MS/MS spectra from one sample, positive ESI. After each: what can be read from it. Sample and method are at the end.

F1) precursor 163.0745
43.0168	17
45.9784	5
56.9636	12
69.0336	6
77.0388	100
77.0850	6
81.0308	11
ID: Tentative composition C10H11O2+. (p = 0.69). RT = 0.7 min.
Fragment ions: 43.0168 C2H3O+; 69.0336 C4H5O+ (loss of C6H6O); 77.0388 C6H5+ (loss of C4H6O2)

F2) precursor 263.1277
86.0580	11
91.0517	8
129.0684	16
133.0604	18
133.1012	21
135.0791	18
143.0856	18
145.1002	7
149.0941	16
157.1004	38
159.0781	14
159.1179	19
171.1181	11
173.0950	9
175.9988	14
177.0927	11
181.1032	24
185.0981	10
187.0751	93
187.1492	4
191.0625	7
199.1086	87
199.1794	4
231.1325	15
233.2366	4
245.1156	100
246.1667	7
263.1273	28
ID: C15H19O4+; most likely C15H18O4 as [M+H]+. No structure assigned. (p = 0.74). RT = 0.7 min.
Fragment ions: 129.0684 C10H9+; 133.1012 C10H13+; 135.0791 C9H11O+; 143.0856 C11H11+; 145.1002 C11H13+; 157.1004 C12H13+; 173.0950 C12H13O+ (loss of C3H6O3); 187.0751 C12H11O2+ (loss of C3H8O2); 245.1156 C15H17O3+ (loss of H2O); 263.1273 precursor

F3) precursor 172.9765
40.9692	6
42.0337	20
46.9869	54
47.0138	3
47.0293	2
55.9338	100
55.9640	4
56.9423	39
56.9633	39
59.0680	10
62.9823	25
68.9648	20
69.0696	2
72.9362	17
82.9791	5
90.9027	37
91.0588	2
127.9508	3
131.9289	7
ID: Likely inorganic or metal-containing ion. (p = 0.80). RT = 0.7 min

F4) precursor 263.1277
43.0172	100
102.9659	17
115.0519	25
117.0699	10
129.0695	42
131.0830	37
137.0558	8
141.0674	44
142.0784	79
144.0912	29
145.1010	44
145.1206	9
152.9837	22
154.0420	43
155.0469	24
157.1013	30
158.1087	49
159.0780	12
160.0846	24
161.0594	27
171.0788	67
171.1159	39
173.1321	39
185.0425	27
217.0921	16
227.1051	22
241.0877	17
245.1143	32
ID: C15H19O4+; most likely C15H18O4 as [M+H]+. No structure assigned. (p = 0.76). RT = 0.7 min.
Fragment ions: 43.0172 C2H3O+; 117.0699 C9H9+; 129.0695 C10H9+; 142.0784 C11H10+•; 145.1010 C11H13+; 157.1013 C12H13+; 158.1087 C12H14+•; 161.0594 C10H9O2+; 171.0788 C12H11O+ (loss of C3H8O3); 171.1159 C13H15+ (loss of C2H4O4); 173.1321 C13H17+ (loss of C2H2O4); 227.1051 C15H15O2+ (loss of 2 H2O)

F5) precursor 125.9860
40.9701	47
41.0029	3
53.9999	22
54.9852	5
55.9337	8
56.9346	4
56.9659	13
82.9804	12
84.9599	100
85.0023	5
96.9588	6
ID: Likely inorganic or metal-containing ion. (p = 0.80). RT = 0.7 min

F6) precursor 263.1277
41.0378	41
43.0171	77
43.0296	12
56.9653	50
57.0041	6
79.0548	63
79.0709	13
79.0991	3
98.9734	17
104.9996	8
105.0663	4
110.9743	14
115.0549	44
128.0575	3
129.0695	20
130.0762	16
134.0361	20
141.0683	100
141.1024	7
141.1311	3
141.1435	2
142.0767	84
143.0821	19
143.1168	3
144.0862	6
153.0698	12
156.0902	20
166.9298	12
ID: C15H19O4+; most likely C15H18O4 as [M+H]+. No structure assigned. (p = 0.83). RT = 0.7 min.
Chance of each structure for C15H18O4 [M+H]+: Parthenin, C=C1C(=O)OC2C1CCC(C)C1(O)C=CC(=O)C21C: 0.26; C=C1C(=O)OC2CC3(C)C(=O)C=CC3(O)C(C)CC12: 0.04; other: 0.70
Fragment ions: 41.0378 C3H5+; 43.0171 C2H3O+; 79.0548 C6H7+; 115.0549 C9H7+; 129.0695 C10H9+; 130.0762 C10H10+•; 134.0361 C8H6O2+•; 141.0683 C11H9+; 142.0767 C11H10+•; 153.0698 C12H9+

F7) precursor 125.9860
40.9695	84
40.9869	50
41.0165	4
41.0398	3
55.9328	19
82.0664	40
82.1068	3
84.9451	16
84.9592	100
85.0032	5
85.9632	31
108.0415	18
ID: Likely inorganic or metal-containing ion. A better scan would help confirm this. (p = 0.77). RT = 0.7 min

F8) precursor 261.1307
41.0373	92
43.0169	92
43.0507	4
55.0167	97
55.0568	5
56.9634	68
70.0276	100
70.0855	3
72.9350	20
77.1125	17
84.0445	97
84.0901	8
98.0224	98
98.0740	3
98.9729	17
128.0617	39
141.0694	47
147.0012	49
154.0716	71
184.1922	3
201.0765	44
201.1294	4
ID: Tentative composition C10H22NaO6+. Another ion of the same compound would help confirm this. Some main peaks are unassigned, so the spectrum may be mixed. RT = 0.7 min

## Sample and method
Species: Thapsia garganica
Preparation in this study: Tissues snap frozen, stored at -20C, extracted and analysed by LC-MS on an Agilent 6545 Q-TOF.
Dataset: Thapsia Chemical Defense
